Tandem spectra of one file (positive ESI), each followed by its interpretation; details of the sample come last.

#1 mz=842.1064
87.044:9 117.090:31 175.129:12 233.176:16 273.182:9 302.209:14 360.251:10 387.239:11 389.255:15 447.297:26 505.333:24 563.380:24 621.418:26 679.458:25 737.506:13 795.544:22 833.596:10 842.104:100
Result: By mass alone: 87.044 C4H7O2+. No confident formula. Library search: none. Elutes at 536 s.

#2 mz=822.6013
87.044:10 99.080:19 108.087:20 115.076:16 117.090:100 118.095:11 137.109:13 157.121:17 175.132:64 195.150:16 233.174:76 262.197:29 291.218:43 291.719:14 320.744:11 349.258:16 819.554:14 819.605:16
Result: By mass alone: 115.076 C6H11O2+, 87.044 C4H7O2+. No confident formula. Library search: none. Elutes at 536 s.

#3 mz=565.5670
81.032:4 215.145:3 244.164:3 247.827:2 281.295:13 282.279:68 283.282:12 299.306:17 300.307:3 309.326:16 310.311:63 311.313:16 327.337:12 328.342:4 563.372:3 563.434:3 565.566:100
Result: [M+H]+ of C36H72N2O2; probably N-[2-(hexadecanoylamino)ethyl]octadecanamide, CCCCCCCCCCCCCCCCCC(=O)NCCNC(=O)CCCCCCCCCCCCCCC or a near isomer. Estimated probability 0.72. Elutes at 537 s.
Structure candidates for C36H72N2O2 [M+H]+, most likely first: N-[2-(hexadecanoylamino)ethyl]octadecanamide, CCCCCCCCCCCCCCCCCC(=O)NCCNC(=O)CCCCCCCCCCCCCCC, p=0.72; not listed, p=0.28
Annotated peaks: 281.295 C18H37N2+; 282.279 C18H36NO+; 299.306 C18H39N2O+; 309.326 C20H41N2+; 310.311 C20H40NO+; 327.337 C20H43N2O+; 565.566 C36H73N2O2+ (precursor)

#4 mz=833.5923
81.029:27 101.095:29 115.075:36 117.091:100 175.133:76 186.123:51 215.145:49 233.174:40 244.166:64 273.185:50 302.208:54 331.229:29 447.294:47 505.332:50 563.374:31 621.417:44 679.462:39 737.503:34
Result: By mass alone: 115.075 C6H11O2+. No confident formula. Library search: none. Elutes at 537 s.

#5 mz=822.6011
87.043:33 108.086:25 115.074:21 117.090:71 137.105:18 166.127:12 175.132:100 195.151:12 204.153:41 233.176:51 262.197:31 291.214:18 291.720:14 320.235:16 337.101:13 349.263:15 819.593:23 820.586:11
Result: By mass alone: 87.043 C4H7O2+. No confident formula. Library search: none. Elutes at 537 s.

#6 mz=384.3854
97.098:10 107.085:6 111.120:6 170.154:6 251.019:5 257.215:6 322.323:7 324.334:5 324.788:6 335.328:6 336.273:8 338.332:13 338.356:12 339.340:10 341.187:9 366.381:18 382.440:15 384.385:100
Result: By mass alone: 170.154 C10H20NO+, 107.085 C8H11+. No confident formula. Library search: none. Elutes at 537 s.

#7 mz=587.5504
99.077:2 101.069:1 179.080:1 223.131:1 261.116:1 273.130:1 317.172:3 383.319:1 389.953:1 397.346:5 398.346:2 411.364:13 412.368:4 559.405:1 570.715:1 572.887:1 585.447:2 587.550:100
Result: Tentative composition C36H72N2NaO2+. Another ion of the same compound would help confirm this. Elutes at 538 s.

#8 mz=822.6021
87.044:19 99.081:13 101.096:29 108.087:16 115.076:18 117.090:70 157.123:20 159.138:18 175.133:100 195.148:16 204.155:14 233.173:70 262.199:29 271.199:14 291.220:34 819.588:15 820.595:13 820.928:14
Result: By mass alone: 159.138 C9H19O2+, 157.123 C9H17O2+, 115.076 C6H11O2+, 101.096 C6H13O+, 99.081 C6H11O+, 87.044 C4H7O2+. No confident formula. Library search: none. Elutes at 538 s.

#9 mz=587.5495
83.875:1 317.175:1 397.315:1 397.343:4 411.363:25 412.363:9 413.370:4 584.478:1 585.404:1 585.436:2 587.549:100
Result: Tentative composition C36H72N2NaO2+. Another ion of the same compound would help confirm this. Elutes at 539 s.

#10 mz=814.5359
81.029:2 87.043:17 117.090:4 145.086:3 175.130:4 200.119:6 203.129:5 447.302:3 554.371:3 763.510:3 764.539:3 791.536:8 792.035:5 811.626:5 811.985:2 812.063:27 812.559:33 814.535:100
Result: By mass alone: 145.086 C7H13O3+, 87.043 C4H7O2+. No confident formula. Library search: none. Elutes at 540 s.

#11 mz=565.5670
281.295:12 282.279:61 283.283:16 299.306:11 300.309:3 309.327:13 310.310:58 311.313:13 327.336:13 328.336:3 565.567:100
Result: [M+H]+ of C36H72N2O2; probably N-[2-(hexadecanoylamino)ethyl]octadecanamide, CCCCCCCCCCCCCCCCCC(=O)NCCNC(=O)CCCCCCCCCCCCCCC or a near isomer. Likely class: Fatty Acyls. Estimated probability 0.73. Elutes at 542 s.
Structure candidates for C36H72N2O2 [M+H]+, most likely first: N-[2-(hexadecanoylamino)ethyl]octadecanamide, CCCCCCCCCCCCCCCCCC(=O)NCCNC(=O)CCCCCCCCCCCCCCC, p=0.73; not listed, p=0.27
Annotated peaks: 281.295 C18H37N2+; 282.279 C18H36NO+; 299.306 C18H39N2O+; 309.327 C20H41N2+; 310.310 C20H40NO+; 327.336 C20H43N2O+; 565.567 C36H73N2O2+ (precursor)

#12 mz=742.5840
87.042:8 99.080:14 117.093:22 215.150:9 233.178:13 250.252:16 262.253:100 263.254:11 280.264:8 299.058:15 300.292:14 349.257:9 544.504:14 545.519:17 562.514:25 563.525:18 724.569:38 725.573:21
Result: C42H80NO9+; most likely C42H79NO9 as [M+H]+. No structure assigned. A better scan would help confirm this. Estimated probability 0.75. Elutes at 542 s.
Annotated peaks: 99.080 C6H11O+; 233.178 C15H23NO+•; 250.252 C17H32N+; 262.253 C18H32N+; 280.264 C18H34NO+; 349.257 C18H37O6+; 724.569 C42H78NO8+

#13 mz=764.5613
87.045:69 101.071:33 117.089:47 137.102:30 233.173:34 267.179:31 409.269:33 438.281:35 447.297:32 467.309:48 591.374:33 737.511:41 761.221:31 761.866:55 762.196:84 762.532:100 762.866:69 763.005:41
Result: Tentative composition C42H79NNaO9+. Another ion of the same compound would help confirm this. Elutes at 542 s.

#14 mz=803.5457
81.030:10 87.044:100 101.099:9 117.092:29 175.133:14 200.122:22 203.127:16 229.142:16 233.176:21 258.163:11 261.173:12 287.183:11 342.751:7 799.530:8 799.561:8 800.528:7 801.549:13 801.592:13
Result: Tentative composition C48H76NaO8+. A better scan would help confirm this. Estimated probability 0.74. Elutes at 543 s.
Annotated peaks: 81.030 C3H6NaO+; 87.044 C4H7O2+; 117.092 C6H13O2+; 175.133 C9H19O3+; 203.127 C10H19O4+; 287.183 C13H28NaO5+

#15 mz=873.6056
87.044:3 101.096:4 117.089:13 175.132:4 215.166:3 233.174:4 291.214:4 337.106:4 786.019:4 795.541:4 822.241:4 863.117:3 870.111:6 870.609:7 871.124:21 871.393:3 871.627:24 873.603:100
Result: By mass alone: 101.096 C6H13O+, 87.044 C4H7O2+. No confident formula. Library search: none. Elutes at 543 s.

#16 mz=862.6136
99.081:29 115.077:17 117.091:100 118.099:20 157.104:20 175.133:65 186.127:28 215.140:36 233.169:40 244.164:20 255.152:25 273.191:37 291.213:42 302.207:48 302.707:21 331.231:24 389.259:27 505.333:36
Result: By mass alone: 117.091 C6H13O2+, 99.081 C6H11O+. No confident formula. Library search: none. Elutes at 543 s.

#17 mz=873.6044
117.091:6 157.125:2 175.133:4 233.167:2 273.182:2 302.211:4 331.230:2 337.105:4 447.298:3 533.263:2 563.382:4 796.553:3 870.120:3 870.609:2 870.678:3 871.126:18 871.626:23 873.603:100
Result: By mass alone: 117.091 C6H13O2+. No confident formula. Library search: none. Elutes at 544 s.

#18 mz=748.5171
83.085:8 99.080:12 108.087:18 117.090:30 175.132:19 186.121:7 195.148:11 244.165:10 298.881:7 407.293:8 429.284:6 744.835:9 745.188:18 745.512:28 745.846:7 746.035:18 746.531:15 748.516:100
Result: By mass alone: 83.085 C6H11+. No confident formula. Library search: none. Elutes at 544 s.

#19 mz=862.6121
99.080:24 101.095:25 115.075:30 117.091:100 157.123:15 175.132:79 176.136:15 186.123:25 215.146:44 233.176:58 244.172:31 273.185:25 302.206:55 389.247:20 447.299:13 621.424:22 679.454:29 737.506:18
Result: By mass alone: 157.123 C9H17O2+, 117.091 C6H13O2+. No confident formula. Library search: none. Elutes at 545 s.

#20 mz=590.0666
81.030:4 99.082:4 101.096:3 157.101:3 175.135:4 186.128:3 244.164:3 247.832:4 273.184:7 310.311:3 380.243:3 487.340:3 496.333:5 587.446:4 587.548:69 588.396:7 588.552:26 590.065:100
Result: Likely inorganic or metal-containing ion. Estimated probability 0.80. Elutes at 547 s.

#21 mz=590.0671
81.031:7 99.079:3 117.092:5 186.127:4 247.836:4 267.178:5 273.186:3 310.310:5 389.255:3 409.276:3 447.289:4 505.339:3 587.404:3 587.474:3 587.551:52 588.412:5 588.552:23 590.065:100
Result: Likely inorganic or metal-containing ion. Estimated probability 0.80. Elutes at 547 s.

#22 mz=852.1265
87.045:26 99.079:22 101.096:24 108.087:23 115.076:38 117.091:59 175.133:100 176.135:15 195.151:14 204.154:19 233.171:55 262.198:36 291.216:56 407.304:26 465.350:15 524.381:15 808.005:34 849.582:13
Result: By mass alone: 117.091 C6H13O2+, 115.076 C6H11O2+, 101.096 C6H13O+, 87.045 C4H7O2+. No confident formula. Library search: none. Elutes at 547 s.

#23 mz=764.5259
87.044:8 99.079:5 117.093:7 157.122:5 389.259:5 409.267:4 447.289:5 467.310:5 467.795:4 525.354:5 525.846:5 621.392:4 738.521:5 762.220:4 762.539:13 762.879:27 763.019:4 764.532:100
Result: By mass alone: 157.122 C9H17O2+, 87.044 C4H7O2+. No confident formula. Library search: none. Elutes at 548 s.

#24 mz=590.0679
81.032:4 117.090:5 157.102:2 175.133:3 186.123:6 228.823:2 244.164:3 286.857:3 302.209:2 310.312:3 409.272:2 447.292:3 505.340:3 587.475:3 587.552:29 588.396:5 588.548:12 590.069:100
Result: Likely inorganic or metal-containing ion. A better scan would help confirm this. Estimated probability 0.78. Elutes at 548 s.

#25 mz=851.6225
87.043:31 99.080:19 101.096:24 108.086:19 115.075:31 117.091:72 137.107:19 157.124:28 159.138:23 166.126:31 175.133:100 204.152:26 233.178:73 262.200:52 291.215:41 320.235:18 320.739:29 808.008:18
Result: By mass alone: 159.138 C9H19O2+, 137.107 C8H13N2+, 117.091 C6H13O2+, 115.075 C6H11O2+, 101.096 C6H13O+. No confident formula. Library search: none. Elutes at 549 s.

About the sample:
Species: Homo sapiens
Mass spectrometer: maXis
Preparation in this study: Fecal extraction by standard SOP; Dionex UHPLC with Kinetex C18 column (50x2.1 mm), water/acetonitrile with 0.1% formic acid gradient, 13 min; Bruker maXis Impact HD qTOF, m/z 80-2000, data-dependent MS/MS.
Material: feces
Data set: Danone fermentation study
Keywords: fecal, fermentation, fermented foods
